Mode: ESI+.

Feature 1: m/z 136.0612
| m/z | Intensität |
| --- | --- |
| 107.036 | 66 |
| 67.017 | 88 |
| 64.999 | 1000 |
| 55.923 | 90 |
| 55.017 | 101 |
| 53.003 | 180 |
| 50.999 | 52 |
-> Ion formula C5H6N5+; adduct and structure open. This scan alone may not settle the call. Some main peaks are unassigned, so the spectrum may be mixed. Retention 0.8 min.

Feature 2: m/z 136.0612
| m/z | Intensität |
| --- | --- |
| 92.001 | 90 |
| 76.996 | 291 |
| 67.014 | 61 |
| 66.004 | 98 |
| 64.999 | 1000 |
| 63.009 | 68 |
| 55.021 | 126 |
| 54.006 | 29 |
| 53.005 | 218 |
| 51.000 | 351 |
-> Ion formula probably C5H6N5+. Some main peaks are unassigned, so the spectrum may be mixed. Retention 0.8 min.

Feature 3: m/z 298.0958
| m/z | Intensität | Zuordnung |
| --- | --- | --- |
| 136.033 | 334 |  |
| 119.011 | 1000 |  |
| 109.032 | 73 | C3H9O2S+ (C8H7N5O lost) |
| 94.019 | 147 |  |
| 92.007 | 367 |  |
| 82.024 | 97 |  |
| 75.009 | 86 | C2H3O3+ |
| 70.998 | 66 |  |
| 67.015 | 275 |  |
| 65.003 | 55 | C4HO+ |
| 60.997 | 415 |  |
| 57.020 | 71 |  |
| 55.017 | 83 | C3H3O+ |
| 55.008 | 54 |  |
-> C11H16N5O3S+; most likely C11H15N5O3S as [M+H]+. No structure assigned. Class: 5'-deoxyribonucleosides. This scan alone may not settle the call. Retention 0.8 min.
Chance of each structure for C11H15N5O3S [M+H]+: 5'-methylthioadenosine, CSCC1OC(n2cnc3c(N)ncnc32)C(O)C1O (0.48); not listed (0.52)

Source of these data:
Organism: Antarctic bacteria
Instrument: Agilent QTOF
Medium: ISP2
Dataset: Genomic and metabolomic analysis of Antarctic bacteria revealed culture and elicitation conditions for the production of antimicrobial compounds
Keywords: Metabolome, Antarctic, Bacteria
